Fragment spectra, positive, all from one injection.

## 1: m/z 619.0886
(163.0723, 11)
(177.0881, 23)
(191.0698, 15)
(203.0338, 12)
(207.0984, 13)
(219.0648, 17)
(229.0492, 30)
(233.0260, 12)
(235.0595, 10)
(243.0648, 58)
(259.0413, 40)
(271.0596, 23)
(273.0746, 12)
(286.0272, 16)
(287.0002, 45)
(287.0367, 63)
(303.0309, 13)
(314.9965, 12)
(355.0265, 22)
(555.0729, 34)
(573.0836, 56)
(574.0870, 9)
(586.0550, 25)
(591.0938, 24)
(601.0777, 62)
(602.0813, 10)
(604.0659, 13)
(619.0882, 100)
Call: Precursor loses H2O to 601.0777, CO to 591.0938, CH2O2 to 573.0836, CH2O2 + H2O to 555.0729. Formula: undetermined. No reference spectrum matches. Elutes at 348 s.

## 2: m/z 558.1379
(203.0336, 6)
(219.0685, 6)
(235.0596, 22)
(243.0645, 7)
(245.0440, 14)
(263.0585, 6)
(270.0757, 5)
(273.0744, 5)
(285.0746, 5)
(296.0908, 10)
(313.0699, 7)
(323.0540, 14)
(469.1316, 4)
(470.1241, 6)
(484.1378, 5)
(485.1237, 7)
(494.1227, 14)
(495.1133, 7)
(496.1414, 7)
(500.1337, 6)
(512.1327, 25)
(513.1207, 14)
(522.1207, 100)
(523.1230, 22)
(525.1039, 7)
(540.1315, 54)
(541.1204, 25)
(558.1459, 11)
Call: Precursor loses CH2O2 to 512.1327, CH2O2 + H2O to 494.1227. Likely formula C30H23NO10 ([M+H]+, ion C30H24NO10+). Elutes at 335 s.

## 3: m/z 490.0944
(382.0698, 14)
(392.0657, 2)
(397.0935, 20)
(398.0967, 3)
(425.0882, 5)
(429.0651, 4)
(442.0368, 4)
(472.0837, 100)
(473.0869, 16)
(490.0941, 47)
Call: Precursor loses H2O to 472.0837. Tentative formulas, best first: C26H20NO7S+ 0.64. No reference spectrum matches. Elutes at 414 s.

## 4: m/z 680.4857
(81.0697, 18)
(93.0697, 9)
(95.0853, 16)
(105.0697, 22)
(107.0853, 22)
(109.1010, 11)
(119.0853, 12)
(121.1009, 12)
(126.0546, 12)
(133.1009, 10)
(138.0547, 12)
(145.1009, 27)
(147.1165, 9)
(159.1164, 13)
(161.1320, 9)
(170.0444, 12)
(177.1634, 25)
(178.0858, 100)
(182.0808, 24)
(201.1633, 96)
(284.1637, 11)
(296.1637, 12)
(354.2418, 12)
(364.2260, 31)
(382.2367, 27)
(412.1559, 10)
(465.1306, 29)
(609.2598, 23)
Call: Fragments with one fitting formula: 145.1009 C11H13+, 107.0853 C8H11+, 105.0697 C8H9+, 95.0853 C7H11+, 81.0697 C6H9+. Tentative formulas, best first: C42H66NO6+ 0.09. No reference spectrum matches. Elutes at 553 s.

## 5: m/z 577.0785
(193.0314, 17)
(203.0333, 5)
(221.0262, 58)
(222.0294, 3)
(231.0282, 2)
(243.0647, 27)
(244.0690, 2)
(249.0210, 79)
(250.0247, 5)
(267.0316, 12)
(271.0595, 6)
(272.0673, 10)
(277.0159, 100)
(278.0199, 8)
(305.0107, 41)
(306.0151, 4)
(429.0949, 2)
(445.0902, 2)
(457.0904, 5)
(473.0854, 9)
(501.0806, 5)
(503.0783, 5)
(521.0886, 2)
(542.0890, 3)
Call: Tentative formulas, best first: C21H25N2O13S2+ 0.63; C29H21O11S+ 0.10. If right, neutral C21H24N2O13S2, [M+H]+. Assuming C21H25N2O13S2+: assigned ions: 221.0262 C11H9O3S+, 193.0314 C10H9O2S+. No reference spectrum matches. Elutes at 385 s.

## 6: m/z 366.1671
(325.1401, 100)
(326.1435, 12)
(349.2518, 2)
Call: Best ion formula, uncertain: C20H25NNaO4+. Elutes at 335 s.

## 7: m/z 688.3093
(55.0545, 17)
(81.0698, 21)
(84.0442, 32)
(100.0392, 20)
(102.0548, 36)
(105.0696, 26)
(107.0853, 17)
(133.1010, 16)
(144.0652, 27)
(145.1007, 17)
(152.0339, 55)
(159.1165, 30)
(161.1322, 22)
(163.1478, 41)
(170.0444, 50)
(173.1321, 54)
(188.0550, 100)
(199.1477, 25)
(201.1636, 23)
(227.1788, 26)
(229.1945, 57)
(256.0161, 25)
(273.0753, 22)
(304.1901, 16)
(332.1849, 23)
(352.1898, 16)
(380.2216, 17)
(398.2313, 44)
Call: Fragments with one fitting formula: 173.1321 C13H17+, 170.0444 C7H8NO4+, 163.1478 C12H19+, 102.0548 C4H8NO2+, 84.0442 C4H6NO+. Often a marker: 84.0442 (glutamate or glutamine fragment); isomers are possible. Tentative formulas, best first: C31H50N3O12S+ 0.36; C39H46NO10+ 0.20; C32H51NO13P+ 0.11. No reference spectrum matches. Elutes at 404 s.

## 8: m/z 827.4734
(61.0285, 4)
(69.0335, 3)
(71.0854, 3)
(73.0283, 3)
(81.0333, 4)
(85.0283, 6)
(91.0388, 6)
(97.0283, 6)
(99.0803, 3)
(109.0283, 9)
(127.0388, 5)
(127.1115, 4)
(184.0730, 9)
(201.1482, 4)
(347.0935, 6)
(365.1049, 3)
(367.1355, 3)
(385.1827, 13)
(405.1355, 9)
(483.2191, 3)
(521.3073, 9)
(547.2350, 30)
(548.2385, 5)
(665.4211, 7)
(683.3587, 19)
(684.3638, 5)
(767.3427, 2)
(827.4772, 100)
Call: Precursor loses C6H10O5 to 665.4211. Fragments with one fitting formula: 127.0388 C6H7O3+, 109.0283 C6H5O2+, 97.0283 C5H5O2+, 91.0388 C3H7O3+, 85.0283 C4H5O2+. Formula: undetermined. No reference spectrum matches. Elutes at 475 s.

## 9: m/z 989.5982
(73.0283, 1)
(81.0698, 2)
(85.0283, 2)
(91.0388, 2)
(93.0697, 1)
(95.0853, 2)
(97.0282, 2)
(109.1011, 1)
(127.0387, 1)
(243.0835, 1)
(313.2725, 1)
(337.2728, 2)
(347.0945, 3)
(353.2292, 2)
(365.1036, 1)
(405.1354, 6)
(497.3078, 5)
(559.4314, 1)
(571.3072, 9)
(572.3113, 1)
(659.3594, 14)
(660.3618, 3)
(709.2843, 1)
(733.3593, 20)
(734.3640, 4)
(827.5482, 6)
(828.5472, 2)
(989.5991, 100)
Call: Precursor loses C6H10O5 to 827.5482. Fragments with one fitting formula: 97.0282 C5H5O2+, 95.0853 C7H11+, 91.0388 C3H7O3+, 85.0283 C4H5O2+, 81.0698 C6H9+. Formula: undetermined. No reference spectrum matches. Elutes at 444 s.

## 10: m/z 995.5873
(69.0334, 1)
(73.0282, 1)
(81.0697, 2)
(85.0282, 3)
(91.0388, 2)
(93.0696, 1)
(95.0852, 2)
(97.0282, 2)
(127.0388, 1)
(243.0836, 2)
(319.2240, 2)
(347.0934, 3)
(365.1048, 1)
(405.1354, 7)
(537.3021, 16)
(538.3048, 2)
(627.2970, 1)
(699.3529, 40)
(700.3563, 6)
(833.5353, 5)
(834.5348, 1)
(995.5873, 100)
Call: Precursor loses C6H10O5 to 833.5353. Fragments with one fitting formula: 97.0282 C5H5O2+, 91.0388 C3H7O3+, 85.0282 C4H5O2+. Formula: undetermined. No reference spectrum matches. Elutes at 425 s.

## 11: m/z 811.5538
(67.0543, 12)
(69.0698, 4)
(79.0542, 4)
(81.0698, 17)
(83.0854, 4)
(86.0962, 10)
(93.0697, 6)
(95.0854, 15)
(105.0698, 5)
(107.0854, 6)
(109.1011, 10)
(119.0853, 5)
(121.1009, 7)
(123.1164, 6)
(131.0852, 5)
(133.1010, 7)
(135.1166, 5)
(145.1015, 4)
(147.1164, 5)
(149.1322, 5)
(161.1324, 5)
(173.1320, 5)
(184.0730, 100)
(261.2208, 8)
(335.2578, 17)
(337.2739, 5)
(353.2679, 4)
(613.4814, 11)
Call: Fragments with one fitting formula: 109.1011 C8H13+, 95.0854 C7H11+, 86.0962 C5H12N+, 81.0698 C6H9+, 67.0543 C5H7+. Formula: undetermined. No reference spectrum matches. Elutes at 464 s.

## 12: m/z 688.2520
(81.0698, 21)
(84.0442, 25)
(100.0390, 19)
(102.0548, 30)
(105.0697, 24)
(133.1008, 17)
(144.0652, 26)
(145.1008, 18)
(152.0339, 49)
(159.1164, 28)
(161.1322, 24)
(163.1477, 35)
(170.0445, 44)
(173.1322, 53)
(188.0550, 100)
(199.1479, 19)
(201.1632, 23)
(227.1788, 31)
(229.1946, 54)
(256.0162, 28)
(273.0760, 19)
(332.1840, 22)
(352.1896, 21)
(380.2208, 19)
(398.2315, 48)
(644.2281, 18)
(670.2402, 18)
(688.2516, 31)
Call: Precursor loses H2O to 670.2402. Tentative formulas, best first: C41H38NO9+ 0.63; C33H42N3O11S+ 0.34. If right, neutral C41H37NO9, [M+H]+. Assuming C41H38NO9+: assigned ions: 229.1946 C17H25+, 188.0550 C7H10NO5+, 173.1322 C13H17+. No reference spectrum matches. Elutes at 405 s.

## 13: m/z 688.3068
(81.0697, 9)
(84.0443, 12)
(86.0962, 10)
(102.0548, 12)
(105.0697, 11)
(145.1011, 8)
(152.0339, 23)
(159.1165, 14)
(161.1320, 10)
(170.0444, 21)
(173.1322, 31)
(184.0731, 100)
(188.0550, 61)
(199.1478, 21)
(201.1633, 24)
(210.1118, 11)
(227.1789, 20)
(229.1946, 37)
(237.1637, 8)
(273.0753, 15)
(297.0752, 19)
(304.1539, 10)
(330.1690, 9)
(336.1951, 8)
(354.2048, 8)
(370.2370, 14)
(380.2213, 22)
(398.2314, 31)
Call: Fragments with one fitting formula: 173.1322 C13H17+, 170.0444 C7H8NO4+, 159.1165 C12H15+, 102.0548 C4H8NO2+, 84.0443 C4H6NO+. Tentative formulas, best first: C32H51NO13P+ 0.31. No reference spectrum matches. Elutes at 457 s.

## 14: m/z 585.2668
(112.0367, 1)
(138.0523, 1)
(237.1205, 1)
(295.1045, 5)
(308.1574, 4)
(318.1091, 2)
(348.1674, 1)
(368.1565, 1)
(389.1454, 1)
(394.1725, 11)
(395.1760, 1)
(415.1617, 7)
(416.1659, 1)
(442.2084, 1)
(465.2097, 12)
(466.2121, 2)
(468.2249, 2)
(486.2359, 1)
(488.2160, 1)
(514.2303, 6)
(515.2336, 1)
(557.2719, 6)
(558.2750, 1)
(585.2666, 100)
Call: Precursor loses CO to 557.2719. Likely formula C31H38N4O6 ([M+Na]+, ion C31H38N4NaO6+). Elutes at 351 s.
Ranked candidates for C31H38N4O6 [M+Na]+: CC1NC(=O)C(C(C)C)NC(=O)C2CCCN2C(=O)C(Cc2ccccc2)NC(=O)C(Cc2ccccc2)OC1=O (in silico) 0.12; none of these 0.88

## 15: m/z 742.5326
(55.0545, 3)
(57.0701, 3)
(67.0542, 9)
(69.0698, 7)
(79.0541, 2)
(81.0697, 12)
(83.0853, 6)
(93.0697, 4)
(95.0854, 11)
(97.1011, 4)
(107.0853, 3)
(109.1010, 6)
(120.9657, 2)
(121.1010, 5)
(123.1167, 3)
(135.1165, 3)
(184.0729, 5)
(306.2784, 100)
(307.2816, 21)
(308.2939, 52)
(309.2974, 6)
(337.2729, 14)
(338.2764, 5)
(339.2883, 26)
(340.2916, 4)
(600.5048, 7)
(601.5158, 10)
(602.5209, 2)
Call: Tentatively LNAPE 18:1/N-18:2, CCCCCC=CCC=CCCCCCCCC(=O)NCCOP(=O)(O)OCC(O)COC(=O)CCCCCCCC=CCCCCCCCC or a related isomer (C41H76NO8P, [M+H]+). Likely class: Glycerophospholipids. Elutes at 436 s.
Ranked candidates for C41H76NO8P [M+H]+: LNAPE 18:1/N-18:2, CCCCCC=CCC=CCCCCCCCC(=O)NCCOP(=O)(O)OCC(O)COC(=O)CCCCCCCC=CCCCCCCCC 0.56; none of these 0.44

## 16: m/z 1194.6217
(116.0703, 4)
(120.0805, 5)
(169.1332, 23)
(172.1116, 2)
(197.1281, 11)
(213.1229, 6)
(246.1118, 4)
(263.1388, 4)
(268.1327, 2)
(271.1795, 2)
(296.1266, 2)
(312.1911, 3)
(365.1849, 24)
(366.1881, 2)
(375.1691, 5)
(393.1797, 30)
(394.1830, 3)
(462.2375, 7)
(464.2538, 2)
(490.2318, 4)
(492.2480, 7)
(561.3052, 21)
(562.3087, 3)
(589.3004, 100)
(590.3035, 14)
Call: Composition C66H84N9O12+; not identified further. Another ion of the same compound would help confirm this. Some main peaks are unassigned, so the spectrum may be mixed. Elutes at 371 s.

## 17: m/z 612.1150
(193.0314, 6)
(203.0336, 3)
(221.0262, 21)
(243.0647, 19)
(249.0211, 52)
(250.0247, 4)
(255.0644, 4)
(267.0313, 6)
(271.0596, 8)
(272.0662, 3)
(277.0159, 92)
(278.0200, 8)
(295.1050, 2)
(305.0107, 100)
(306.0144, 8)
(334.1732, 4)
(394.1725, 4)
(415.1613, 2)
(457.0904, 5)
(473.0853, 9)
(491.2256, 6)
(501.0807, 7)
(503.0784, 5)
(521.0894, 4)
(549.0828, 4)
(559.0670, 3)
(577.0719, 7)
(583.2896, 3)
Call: Tentative formulas, best first: C29H26NO12S+ 0.43. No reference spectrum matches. Elutes at 383 s.

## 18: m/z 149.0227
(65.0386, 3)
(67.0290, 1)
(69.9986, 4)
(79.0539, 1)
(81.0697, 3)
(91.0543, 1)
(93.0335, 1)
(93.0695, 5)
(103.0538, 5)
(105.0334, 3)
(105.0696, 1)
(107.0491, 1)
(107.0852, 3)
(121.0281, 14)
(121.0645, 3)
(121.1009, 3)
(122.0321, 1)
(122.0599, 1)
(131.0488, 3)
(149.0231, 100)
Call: Precursor loses CO to 121.0281, CO2 to 105.0334. Main product ions: 121.0281 C7H5O2+, 105.0334 C7H5O+, 93.0335 C6H5O+, 65.0386 C5H5+. Composition C8H5O3+; not identified further. Elutes at 557 s.

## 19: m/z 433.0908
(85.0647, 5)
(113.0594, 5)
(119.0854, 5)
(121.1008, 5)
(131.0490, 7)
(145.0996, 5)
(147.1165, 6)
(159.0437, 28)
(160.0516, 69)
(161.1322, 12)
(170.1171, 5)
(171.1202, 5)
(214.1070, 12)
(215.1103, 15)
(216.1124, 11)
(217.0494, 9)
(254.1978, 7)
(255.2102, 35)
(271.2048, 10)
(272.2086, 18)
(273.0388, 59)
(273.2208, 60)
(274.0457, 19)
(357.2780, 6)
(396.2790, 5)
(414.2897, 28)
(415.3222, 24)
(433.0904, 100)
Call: Main product ions: 273.0388 C14H9O6+, 159.0437 C10H7O2+. Likely formula C24H16O8 ([M+H]+, ion C24H17O8+). Elutes at 424 s.

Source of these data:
Sample origin: Alternaria
Instrument: Q Exactive
Preparation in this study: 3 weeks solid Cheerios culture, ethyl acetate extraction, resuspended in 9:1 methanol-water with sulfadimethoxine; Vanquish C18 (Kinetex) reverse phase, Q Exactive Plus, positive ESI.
Time: 3 weeks
Extract: ethyl acetate
Material: fungal culture extract
Method: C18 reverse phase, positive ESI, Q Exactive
Dataset: Chemical and Genetic Fungal Diversity
MassIVE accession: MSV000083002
